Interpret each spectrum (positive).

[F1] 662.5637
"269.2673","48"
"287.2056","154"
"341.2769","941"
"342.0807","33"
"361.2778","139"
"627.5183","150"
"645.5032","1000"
Composition C41H76NO5+; not identified further. This scan alone may not settle the call. Some main peaks are unassigned, so the spectrum may be mixed. Observed at 3685 s.

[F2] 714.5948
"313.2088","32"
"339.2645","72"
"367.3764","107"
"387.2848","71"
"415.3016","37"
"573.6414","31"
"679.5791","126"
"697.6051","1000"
Best ion formula, uncertain: C45H80NO5+. This scan alone may not settle the call. Observed at 3686 s.

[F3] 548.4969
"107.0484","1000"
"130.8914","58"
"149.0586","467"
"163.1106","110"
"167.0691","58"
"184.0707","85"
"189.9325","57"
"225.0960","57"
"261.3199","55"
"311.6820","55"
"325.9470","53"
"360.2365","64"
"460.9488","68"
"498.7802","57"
Tentatively Irganox 1076, CCCCCCCCCCCCCCCCCCOC(=O)CCc1cc(C(C)(C)C)c(O)c(C(C)(C)C)c1 or a related isomer (C35H62O3, [M+NH4]+). This scan alone may not settle the call. Observed at 3688 s.
Assigned peaks: 107.0484 C7H7O+ | 149.0586 C9H9O2+ | 163.1106 C11H15O+ | 167.0691 C9H11O3+
Structure candidates for C35H62O3 [M+NH4]+, most likely first: Irganox 1076, CCCCCCCCCCCCCCCCCCOC(=O)CCc1cc(C(C)(C)C)c(O)c(C(C)(C)C)c1, p=0.25 | not listed, p=0.75

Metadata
Organism: Mus musculus
Sample: method: LC-MS/MS lipidomics, HSS T3 column, Velos Orbitrap, positive mode; material: lung; strain: C57BL/6J
Study: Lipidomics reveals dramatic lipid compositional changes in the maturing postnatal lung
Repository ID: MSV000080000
